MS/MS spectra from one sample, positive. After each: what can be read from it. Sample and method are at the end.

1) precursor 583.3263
565.4119 [7]
564.4142 [5]
547.3938 [7]
546.3943 [19]
429.3211 [6] C24H45O6+
421.2780 [8]
377.3187 [10] C21H46O3P+
341.3074 [27] C21H41O3+
317.0653 [8]
267.2702 [13] C18H35O+
184.0753 [10]
170.0822 [61]
155.0109 [100] C3H8O5P+
154.0865 [12]
153.0765 [6]
152.0725 [36]
146.9822 [17]
140.0695 [5]
109.1023 [5] C8H13+
108.0809 [8]
98.9850 [11] H4O4P+
95.0870 [6]
Annotation?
Probably LPI 18:0, C27H53O12P, as [M+H-H2O]+. A better scan would help confirm this. Retention time: 429 s.

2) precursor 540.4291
540.4286 [28] C31H58NO6+ precursor
366.3400 [5]
341.3268 [25]
340.3236 [100] C21H42NO2+
284.2686 [7]
283.2655 [28] C18H35O2+
184.0749 [8]
123.1176 [20] C9H15+
102.0927 [10]
What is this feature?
C31H58NO6+; most likely C31H57NO6 as [M+H]+. No structure assigned. Likely class: Fatty Acyls. Retention time: 451 s.
Ranked candidates for C31H57NO6 [M+H]+: 23% CCCCCCCCCCCCCCCC(=O)OCCN1C(C)(C)CC(OC(=O)CCC(=O)O)CC1(C)C (in silico); 77% none of these

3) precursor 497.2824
497.2827 [100] C28H43NaO4P+ precursor
495.3121 [6]
442.2227 [4]
441.2198 [24] C24H35NaO4P+ loss of C4H8
385.1547 [2] C20H27NaO4P+
365.1846 [2] C18H31NaO4P+
364.1734 [2]
326.1169 [1]
309.1185 [1]
308.1147 [1]
285.1105 [2]
283.0991 [2]
184.0745 [1]
Identity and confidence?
Ion formula probably C28H43NaO4P+. Another ion of the same compound would help confirm this. Retention time: 481 s.

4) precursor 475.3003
419.2361 [6] C24H36O4P+ loss of C4H8
364.1781 [18]
363.1746 [82] C20H28O4P+
315.2335 [10]
308.1145 [17]
307.1118 [100] C16H20O4P+
252.0514 [11]
251.0484 [89] C12H12O4P+
149.1333 [4] C11H17+
Annotation?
C28H44O4P+; most likely C28H43O4P as [M+H]+. No structure assigned. Likely class: Organic phosphoric acids and derivatives. Retention time: 482 s.
Ranked candidates for C28H43O4P [M+H]+: 30% bis(2,4-ditert-butylphenyl) hydrogen phosphate, CC(C)(C)c1ccc(OP(=O)(O)Oc2ccc(C(C)(C)C)cc2C(C)(C)C)c(C(C)(C)C)c1; 7% bis(2,6-ditert-butylphenyl) hydrogen phosphate, CC(C)(C)c1cccc(C(C)(C)C)c1OP(=O)(O)Oc1c(C(C)(C)C)cccc1C(C)(C)C; 4% CC(C)(C)CC(C)(C)c1ccc(OP(=O)(O)Oc2ccc(C(C)(C)CC(C)(C)C)cc2)cc1; 3% bis(3,5-ditert-butylphenyl) hydrogen phosphate, CC(C)(C)c1cc(OP(=O)(O)Oc2cc(C(C)(C)C)cc(C(C)(C)C)c2)cc(C(C)(C)C)c1; 56% none of these

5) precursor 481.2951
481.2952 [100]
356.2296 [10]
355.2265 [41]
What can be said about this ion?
C28H42NaO5+; most likely C28H42O5 as [M+Na]+. No structure assigned. Retention time: 484 s.
Ranked candidates for C28H42O5 [M+Na]+: 30% Chaxine B, CC(C)C(C)C=CC(C)C1CCC2C(=CC(=O)OC3(C)CCC(O)CC3=O)C(=O)CCC21C; 3% CC(C)C(C)C=CC(C)C1CCC2C(=CC(=O)OC3CCC(C)(O)C(=O)C3)C(=O)CCC21C; 67% none of these

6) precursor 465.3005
465.3023 [7] C28H42NaO4+ precursor
449.2975 [6]
448.2938 [36]
447.2896 [100] C28H40NaO3+ loss of H2O
430.2810 [12]
429.2785 [33]
368.3551 [9]
318.2534 [5]
311.2968 [5] C20H39O2+
152.0715 [4]
Which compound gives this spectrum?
C28H42NaO4+; most likely C28H42O4 as [M+Na]+. No structure assigned. Another ion of the same compound would help confirm this. Retention time: 494 s.

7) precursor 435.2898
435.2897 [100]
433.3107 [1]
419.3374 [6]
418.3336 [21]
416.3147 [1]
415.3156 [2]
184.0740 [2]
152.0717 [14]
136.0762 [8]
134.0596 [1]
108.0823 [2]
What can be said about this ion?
Ion formula probably C27H40NaO3+. Another ion of the same compound would help confirm this. Retention time: 503 s.

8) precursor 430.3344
414.3117 [33]
413.3071 [100] C27H41O3+ loss of NH3
396.2986 [9]
395.2966 [29] C27H39O2+ loss of H2O + NH3
385.3126 [6] C26H41O2+ loss of CH3NO
377.2879 [6]
271.1708 [8] C18H23O2+
253.1620 [8]
243.1769 [12]
231.1399 [9] C15H19O2+
225.1662 [8]
207.1030 [6] C12H15O3+
166.0958 [7]
165.0922 [55] C10H13O2+
161.0973 [8] C11H13O+
151.0754 [7] C9H11O2+
149.0973 [12] C10H13O+
147.0812 [24] C10H11O+
125.1341 [7]
119.0497 [7] C8H7O+
83.0859 [7] C6H11+
69.0706 [6] C5H9+
Annotation?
C27H44NO3+; most likely C27H40O3 as [M+NH4]+. No structure assigned. Retention time: 504 s.

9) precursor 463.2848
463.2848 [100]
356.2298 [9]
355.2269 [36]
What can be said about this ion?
C28H40NaO4+; most likely C28H40O4 as [M+Na]+. No structure assigned. Retention time: 516 s.
Ranked candidates for C28H40O4 [M+Na]+: 48% Jiangxienone, CC(C)C(C)C=CC(C)C1CCC2C(=CC(=O)OC3(C)CCC=CC3=O)C(=O)CCC21C; 52% none of these

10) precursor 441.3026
316.2380 [22]
315.2343 [94] C21H31O2+
245.1550 [19] C16H21O2+
231.1394 [10] C15H19O2+
219.2119 [20] C16H27+
199.1498 [10]
191.1074 [28] C12H15O2+
173.0970 [9] C12H13O+
163.1496 [14]
150.1364 [15]
149.1334 [100] C11H17+
147.1179 [15] C11H15+
145.1017 [10] C11H13+
135.1178 [15] C10H15+
125.1337 [9] C9H17+
121.1017 [19] C9H13+
109.1018 [10] C8H13+
109.0656 [26] C7H9O+
107.0858 [19] C8H11+
95.0868 [9] C7H11+
93.0710 [12] C7H9+
83.0867 [9] C6H11+
Best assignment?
[M+H]+ of C28H40O4; a weak lead is Jiangxienone, CC(C)C(C)C=CC(C)C1CCC2C(=CC(=O)OC3(C)CCC=CC3=O)C(=O)CCC21C or something close to it. Likely class: Prenol lipids. Retention time: 516 s.
Ranked candidates for C28H40O4 [M+H]+: 33% Jiangxienone, CC(C)C(C)C=CC(C)C1CCC2C(=CC(=O)OC3(C)CCC=CC3=O)C(=O)CCC21C; 67% none of these

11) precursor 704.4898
704.4929 [16] C37H71NO9P+ precursor
564.4753 [45]
563.4704 [100] C35H63O5+
561.4592 [26]
548.4756 [16]
547.4778 [47]
546.4650 [24] C31H65NO4P+
545.4587 [46] C35H61O4+
465.3603 [25] C28H49O5+
449.3705 [15]
365.2722 [14] C25H35NO+•
339.2928 [15] C24H37N+•
327.2535 [15] C19H35O4+
311.2612 [46] C22H33N+•
309.2418 [18] C19H33O3+
237.2218 [15] C16H29O+
217.1966 [13] C16H25+
184.0746 [30] C5H15NO4P+
139.1122 [12] C9H15O+
135.1166 [19] C10H15+
121.1019 [13] C9H13+
95.0867 [16] C7H11+
Annotation?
Ion formula probably C37H71NO9P+. Retention time: 535 s.

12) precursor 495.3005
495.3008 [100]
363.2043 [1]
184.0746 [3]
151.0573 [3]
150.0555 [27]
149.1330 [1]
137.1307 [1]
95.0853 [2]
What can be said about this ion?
Ion formula C29H45NaO3P+; adduct and structure open. Another ion of the same compound would help confirm this. Retention time: 564 s.

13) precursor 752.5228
752.5208 [86] C40H76NNaO8P+ precursor
694.4501 [24]
693.4467 [51] C37H67NaO8P+ loss of C3H9N
571.4683 [5]
570.4601 [22]
569.4554 [51]
549.4774 [4]
548.4758 [12]
547.4752 [35] C35H63O4+
439.2241 [5] C21H37NaO6P+
237.2247 [6]
184.0733 [25]
164.9935 [6] C2H7NaO5P+
146.9824 [100] C2H5NaO4P+
86.0979 [11]
Which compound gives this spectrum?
C40H76NNaO8P+; most likely C40H76NO8P as [M+Na]+. No structure assigned. Retention time: 672 s.

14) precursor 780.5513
780.5505 [100] C42H80NNaO8P+ precursor
723.4832 [6]
722.4813 [30]
721.4775 [60] C39H71NaO8P+ loss of C3H9N
599.4894 [5]
598.4882 [22]
597.4846 [53]
576.5063 [12]
575.5031 [28]
164.9926 [6] C2H7NaO5P+
146.9818 [83] C2H5NaO4P+
86.0966 [7] C5H12N+
What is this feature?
C42H80NNaO8P+; most likely C42H80NO8P as [M+Na]+. No structure assigned. Likely class: Glycerophospholipids. Retention time: 729 s.

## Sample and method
Source given for the study: food metagenome
Acquired on: maXis
Preparation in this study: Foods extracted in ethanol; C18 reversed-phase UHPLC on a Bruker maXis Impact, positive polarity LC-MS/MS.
Extract: ethanol
Dose: 1x dilution
Material: food
Method: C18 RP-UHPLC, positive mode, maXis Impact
Study: FOOD Project - Plate 1
